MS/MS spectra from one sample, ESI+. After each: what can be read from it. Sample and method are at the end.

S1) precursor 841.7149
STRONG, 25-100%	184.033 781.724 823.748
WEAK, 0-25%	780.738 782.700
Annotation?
Best ion formula, uncertain: C49H98N2O6P+. This scan alone may not settle the call. Much of the strong signal is not assigned to this ion. Eluted at 1461 s.

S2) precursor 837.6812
STRONG, 25-100%	654.618 778.610 [C44H86NNaO6P+ (C3H9N lost)]
WEAK, 0-25%	146.982 [C2H5NaO4P+] 614.625 632.636 655.622 779.616 837.684 [C47H95N2NaO6P+ precursor]
What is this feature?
Probably SM 42:1;O2, C47H95N2O6P, as [M+Na]+. Eluted at 1457 s.

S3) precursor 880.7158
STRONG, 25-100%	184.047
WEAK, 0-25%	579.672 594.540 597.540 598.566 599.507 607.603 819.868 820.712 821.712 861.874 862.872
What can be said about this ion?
Ion formula C52H99NO7P+; adduct and structure open. This scan alone may not settle the call. Eluted at 1490 s.

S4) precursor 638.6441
STRONG, 25-100%	284.296 [C18H38NO+] 620.636 [C41H82NO2+ (H2O lost)]
WEAK, 0-25%	266.285 [C18H36N+] 270.280 283.264 [C18H35O2+] 302.306 [C18H40NO2+] 311.295 [C20H39O2+] 354.374 [C23H48NO+] 602.626 [C41H80NO+ (2 H2O lost)] 621.638
Best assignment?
Probably Cer 41:0;O2, C41H83NO3, as [M+H]+. Eluted at 1512 s.

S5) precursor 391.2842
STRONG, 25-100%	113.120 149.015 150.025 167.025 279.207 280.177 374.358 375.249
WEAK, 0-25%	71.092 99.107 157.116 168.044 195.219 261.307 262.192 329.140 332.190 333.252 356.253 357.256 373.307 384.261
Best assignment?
Ion formula C24H39O4+; adduct and structure open. This scan alone may not settle the call. Much of the strong signal is not assigned to this ion. Eluted at 1494 s.

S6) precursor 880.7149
STRONG, 25-100%	184.102
WEAK, 0-25%	592.550 696.648 697.758 820.694 [C50H95NO5P+ (C2H4O2 lost)] 821.772 862.855
What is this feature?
Ion formula C52H99NO7P+; adduct and structure open. This scan alone may not settle the call. Eluted at 1456 s.

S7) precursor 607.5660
STRONG, 25-100%	95.085 [C7H11+] 109.101 [C8H13+] 607.567 [C39H75O4+ precursor]
WEAK, 0-25%	97.101 [C7H13+] 99.080 99.117 111.117 [C8H15+] 123.117 [C9H15+] 125.133 [C9H17+] 137.133 [C10H17+] 151.148 [C11H19+] 165.164 [C12H21+] 179.179 193.196 249.258 [C18H33+] 267.269 [C18H35O+] 495.268
Best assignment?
Ion formula C39H75O4+; adduct and structure open. Likely class: Glycerolipids. Eluted at 1505 s.

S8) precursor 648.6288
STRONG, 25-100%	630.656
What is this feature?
Ion formula C42H82NO3+; adduct and structure open. This scan alone may not settle the call. Much of the strong signal is not assigned to this ion. Eluted at 1466 s.

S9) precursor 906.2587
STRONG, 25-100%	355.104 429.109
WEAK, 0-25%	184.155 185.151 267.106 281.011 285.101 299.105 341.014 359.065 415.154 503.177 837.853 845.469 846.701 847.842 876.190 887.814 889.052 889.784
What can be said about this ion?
Likely siloxane background ion. This scan alone may not settle the call. Eluted at 1456 s.

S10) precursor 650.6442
STRONG, 25-100%	284.296 [C18H38NO+] 632.636 [C42H82NO2+ (H2O lost)]
WEAK, 0-25%	95.086 109.101 266.285 [C18H36N+] 302.306 [C18H40NO2+] 349.347 366.374 442.296 443.300 614.625 [C42H80NO+ (2 H2O lost)] 650.647 [C42H84NO3+ precursor]
What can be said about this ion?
A weak lead: Cer 42:1;O2, C42H83NO3, [M+H]+. Eluted at 1483 s.

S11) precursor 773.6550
STRONG, 25-100%	264.269 [C18H34N+] 392.390 [C26H50NO+] 614.625 [C42H80NO+] 632.636 [C42H82NO2+]
WEAK, 0-25%	95.086 97.101 121.101 135.117 184.074 [C5H15NO4P+] 368.390
What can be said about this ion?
Probably PE-Cer 42:1;O2, C44H89N2O6P, as [M+H]+. Eluted at 1462 s.

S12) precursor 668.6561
STRONG, 25-100%	264.269 [C18H34N+] 282.280 [C18H36NO+] 283.264 [C18H35O2+] 300.290 [C18H38NO2+] 311.295 [C20H39O2+] 318.301 [C18H40NO3+] 368.390 [C24H50NO+] 632.636 [C42H82NO2+ (2 H2O lost)] 650.646 [C42H84NO3+ (H2O lost)]
WEAK, 0-25%	95.085 [C7H11+] 97.101 109.101 123.117 252.269 [C17H34N+] 265.253 [C18H33O+] 270.280 284.267 301.294 312.299 369.393 633.640 651.651
What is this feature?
Probably Cer 42:0;O3, C42H85NO4, as [M+H]+. Eluted at 1490 s.

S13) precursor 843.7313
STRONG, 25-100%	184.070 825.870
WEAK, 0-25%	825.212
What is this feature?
Ion formula C49H100N2O6P+; adduct and structure open. Eluted at 1505 s.

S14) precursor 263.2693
STRONG, 25-100%	132.138 [C7H18NO+]
WEAK, 0-25%	104.992
What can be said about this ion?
Best ion formula, uncertain: C14H35N2O2+. Eluted at 1500 s.

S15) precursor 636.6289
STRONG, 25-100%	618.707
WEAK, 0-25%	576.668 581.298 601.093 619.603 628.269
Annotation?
Best ion formula, uncertain: C41H82NO3+. This scan alone may not settle the call. Much of the strong signal is not assigned to this ion. Eluted at 1496 s.

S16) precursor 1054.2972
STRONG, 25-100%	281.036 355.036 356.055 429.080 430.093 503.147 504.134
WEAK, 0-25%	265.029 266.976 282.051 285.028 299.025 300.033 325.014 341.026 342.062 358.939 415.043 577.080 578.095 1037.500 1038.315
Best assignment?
Likely siloxane background ion. This scan alone may not settle the call. Eluted at 1504 s.

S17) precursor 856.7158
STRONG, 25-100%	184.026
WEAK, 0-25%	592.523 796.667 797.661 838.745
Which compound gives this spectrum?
Best ion formula, uncertain: C50H99NO7P+. This scan alone may not settle the call. Much of the strong signal is not assigned to this ion. Eluted at 1483 s.

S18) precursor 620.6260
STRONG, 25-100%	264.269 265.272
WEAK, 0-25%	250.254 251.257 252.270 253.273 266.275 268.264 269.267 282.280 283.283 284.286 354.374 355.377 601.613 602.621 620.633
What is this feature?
Best ion formula, uncertain: C41H80NO2+. What was isolated is the M+2 isotope of that ion. Eluted at 1497 s.

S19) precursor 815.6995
STRONG, 25-100%	184.051 [C12H8O2+•]
WEAK, 0-25%	797.729
What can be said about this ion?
A weak lead: SM 42:1;O2, C47H95N2O6P, [M+H]+. Eluted at 1476 s.

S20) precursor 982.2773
STRONG, 25-100%	281.044 [C16H9O5+] 282.047 283.035 355.065 [C15H15O10+] 356.076 [C18H14NO7+] 357.048 [C17H11NO8+•] 429.077 430.097 [C17H20NO12+] 431.091 [C28H15O5+] 503.128 [C35H19O4+] 504.136 [C20H26NO14+] 505.120 [C20H25O15+] 965.208
WEAK, 0-25%	267.004 299.005 300.029 301.068 341.020 [C6H13O16+] 341.971 [C8H6O15+•] 343.000 [C5H11O17+] 359.039 415.054
Annotation?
Best ion formula, uncertain: C43H52NO25+. This scan alone may not settle the call. Eluted at 1478 s.

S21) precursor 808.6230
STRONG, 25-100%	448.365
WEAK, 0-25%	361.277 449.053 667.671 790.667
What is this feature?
Ion formula C47H87NO7P+; adduct and structure open. This scan alone may not settle the call. Eluted at 1445 s.

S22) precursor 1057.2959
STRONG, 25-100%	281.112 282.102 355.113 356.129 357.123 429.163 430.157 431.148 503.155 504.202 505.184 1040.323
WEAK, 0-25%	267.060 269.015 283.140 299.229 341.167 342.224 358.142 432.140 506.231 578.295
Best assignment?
Likely siloxane background ion. This scan alone may not settle the call. Eluted at 1506 s.

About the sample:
Organism or sample type: Homo sapiens
MS platform: LTQ Velos ETD
Material: blood plasma
Clinical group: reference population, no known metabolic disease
Method: LC-MS/MS lipidomics positive mode
Title: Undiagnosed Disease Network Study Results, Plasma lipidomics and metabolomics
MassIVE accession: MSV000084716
